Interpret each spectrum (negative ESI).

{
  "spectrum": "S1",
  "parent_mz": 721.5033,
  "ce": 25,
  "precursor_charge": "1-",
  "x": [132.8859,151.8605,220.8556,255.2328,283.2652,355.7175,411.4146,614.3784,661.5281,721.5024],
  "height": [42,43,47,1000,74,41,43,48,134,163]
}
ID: Ion formula probably C38H74O10P-. Retention 7.5 min.
Assigned peaks: 721.5024 precursor | 255.2328 C16H31O2-

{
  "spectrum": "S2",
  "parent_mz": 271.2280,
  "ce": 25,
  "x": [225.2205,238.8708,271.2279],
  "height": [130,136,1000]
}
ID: Ion formula probably C16H31O3-. This scan alone may not settle the call. Retention 7.5 min.

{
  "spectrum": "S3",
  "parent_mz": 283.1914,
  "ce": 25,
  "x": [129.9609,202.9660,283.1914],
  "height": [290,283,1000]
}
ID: Ion formula probably C16H27O4-. This scan alone may not settle the call. The spectrum may be mixed. Retention 7.2 min.

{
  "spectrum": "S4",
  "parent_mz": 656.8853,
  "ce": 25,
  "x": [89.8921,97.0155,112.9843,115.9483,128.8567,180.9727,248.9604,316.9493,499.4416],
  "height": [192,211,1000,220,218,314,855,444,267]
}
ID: Likely inorganic or metal-containing ion. (p = 0.80). Retention 7.4 min.

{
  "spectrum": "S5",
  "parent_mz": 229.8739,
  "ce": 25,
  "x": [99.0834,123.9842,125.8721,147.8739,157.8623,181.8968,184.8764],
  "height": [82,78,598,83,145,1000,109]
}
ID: Likely inorganic or metal-containing ion. (p = 0.80). Retention 7.2 min.

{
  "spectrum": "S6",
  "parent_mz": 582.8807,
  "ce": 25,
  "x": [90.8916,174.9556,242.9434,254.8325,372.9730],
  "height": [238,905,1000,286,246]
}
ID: Likely inorganic or metal-containing ion. (p = 0.65). Retention 7.6 min.

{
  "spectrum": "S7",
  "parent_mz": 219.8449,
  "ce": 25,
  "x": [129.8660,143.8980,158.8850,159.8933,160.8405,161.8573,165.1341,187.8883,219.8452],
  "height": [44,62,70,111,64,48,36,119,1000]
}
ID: Likely inorganic or metal-containing ion. (p = 0.80). Retention 7.2 min.

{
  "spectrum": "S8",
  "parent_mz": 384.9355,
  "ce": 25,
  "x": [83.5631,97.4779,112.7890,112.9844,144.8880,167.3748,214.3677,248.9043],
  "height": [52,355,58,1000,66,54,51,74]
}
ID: Probably not a sample metabolite as such: salt cluster ion, C6O6F9Na2-. This scan alone may not settle the call. (p = 0.92). Retention 7.5 min.

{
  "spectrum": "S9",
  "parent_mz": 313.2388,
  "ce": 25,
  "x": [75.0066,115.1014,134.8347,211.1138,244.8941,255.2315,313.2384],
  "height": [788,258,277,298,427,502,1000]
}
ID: Ion formula probably C18H33O4-. This scan alone may not settle the call. Much of the strong signal is not assigned to this ion. Retention 7.3 min.

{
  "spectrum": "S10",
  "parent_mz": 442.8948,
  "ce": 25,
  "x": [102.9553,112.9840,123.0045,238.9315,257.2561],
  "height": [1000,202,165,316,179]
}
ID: Likely inorganic or metal-containing ion. (p = 0.65). Retention 7.4 min.

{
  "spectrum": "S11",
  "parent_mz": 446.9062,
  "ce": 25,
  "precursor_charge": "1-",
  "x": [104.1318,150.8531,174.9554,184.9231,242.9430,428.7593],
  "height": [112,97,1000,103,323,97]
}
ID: Likely inorganic or metal-containing ion. (p = 0.65). Retention 7.4 min.

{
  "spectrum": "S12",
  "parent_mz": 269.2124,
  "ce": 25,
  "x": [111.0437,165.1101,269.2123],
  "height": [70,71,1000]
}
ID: Composition C16H29O3-; not identified further. This scan alone may not settle the call. Retention 7.5 min.

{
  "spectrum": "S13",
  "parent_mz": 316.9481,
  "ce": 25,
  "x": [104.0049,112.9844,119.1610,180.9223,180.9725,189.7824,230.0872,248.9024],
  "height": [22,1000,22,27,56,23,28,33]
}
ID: Likely inorganic or metal-containing ion. (p = 0.80). Retention 7.6 min.

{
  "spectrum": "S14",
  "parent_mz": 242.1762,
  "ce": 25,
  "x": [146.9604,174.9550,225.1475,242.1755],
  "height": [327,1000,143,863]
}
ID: Ion formula probably C13H24NO3-. The call may need more than this one scan. Much of the strong signal is not assigned to this ion. Retention 7.4 min.

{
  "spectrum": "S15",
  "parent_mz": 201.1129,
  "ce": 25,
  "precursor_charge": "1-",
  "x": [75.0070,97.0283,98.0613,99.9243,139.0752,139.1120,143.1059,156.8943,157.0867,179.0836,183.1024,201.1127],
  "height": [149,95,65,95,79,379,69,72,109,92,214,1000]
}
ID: Ion formula probably C10H17O4-. This scan alone may not settle the call. Retention 7.5 min.

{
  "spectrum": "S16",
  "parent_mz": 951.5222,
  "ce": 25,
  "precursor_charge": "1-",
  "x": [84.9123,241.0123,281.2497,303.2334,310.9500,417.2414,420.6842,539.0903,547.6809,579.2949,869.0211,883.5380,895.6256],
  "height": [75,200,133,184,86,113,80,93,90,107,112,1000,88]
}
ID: Composition C48H81NaO15P-; not identified further. This ion alone may not settle the call. Retention 7.2 min.

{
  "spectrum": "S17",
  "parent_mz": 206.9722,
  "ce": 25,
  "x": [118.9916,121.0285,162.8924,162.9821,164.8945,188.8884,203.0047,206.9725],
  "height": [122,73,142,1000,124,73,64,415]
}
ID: Likely inorganic or metal-containing ion. (p = 0.80). Retention 7.2 min.

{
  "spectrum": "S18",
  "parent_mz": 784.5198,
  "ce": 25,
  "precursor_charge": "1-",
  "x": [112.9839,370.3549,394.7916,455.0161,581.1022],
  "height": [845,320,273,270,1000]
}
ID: Ion formula probably C40H75NNaO12-. This ion alone may not settle the call. Much of the strong signal is not assigned to this ion. Retention 7.3 min.

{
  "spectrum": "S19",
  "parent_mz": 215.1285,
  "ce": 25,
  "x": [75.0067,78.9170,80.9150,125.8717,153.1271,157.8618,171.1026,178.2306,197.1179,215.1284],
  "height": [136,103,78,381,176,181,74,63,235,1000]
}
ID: Ion C11H19O4-, likely [M-H]- of C11H20O4; structure open. Retention 7.6 min.

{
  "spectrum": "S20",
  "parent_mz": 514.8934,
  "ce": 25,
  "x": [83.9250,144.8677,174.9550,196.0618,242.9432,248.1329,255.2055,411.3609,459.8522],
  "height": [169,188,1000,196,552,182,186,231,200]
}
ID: Likely inorganic or metal-containing ion. (p = 0.65). Retention 7.5 min.

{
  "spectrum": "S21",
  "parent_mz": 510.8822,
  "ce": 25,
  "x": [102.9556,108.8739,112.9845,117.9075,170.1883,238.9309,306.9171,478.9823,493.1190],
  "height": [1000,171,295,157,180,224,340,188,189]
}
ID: Likely inorganic or metal-containing ion. (p = 0.80). Retention 7.3 min.

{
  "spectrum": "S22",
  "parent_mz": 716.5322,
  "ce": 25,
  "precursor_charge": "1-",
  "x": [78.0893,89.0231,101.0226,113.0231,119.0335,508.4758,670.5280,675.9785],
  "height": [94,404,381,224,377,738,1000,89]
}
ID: Composition C39H74NO10-; not identified further. Retention 7.3 min.

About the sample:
Source: Homo sapiens
Instrument: Thermo Q Exactive Orbitrap
Sample: a blank or control run
Study design: Targeted lipidomics of RCC4 clear cell renal carcinoma cells comparing STBD1 knockdown with control shRNA cells. The study asks how STBD1 affects lipid composition and lipid droplet metabolism. Runs were acquired in positive and negative ion mode, with pooled QC runs.
This injection: medium: DMEM with 10% fetal bovine serum; extract: methanol-chloroform lipid extraction; genotype: control shRNA (shNC); method: negative ion mode; material: renal cancer cells; strain: RCC4
Dataset: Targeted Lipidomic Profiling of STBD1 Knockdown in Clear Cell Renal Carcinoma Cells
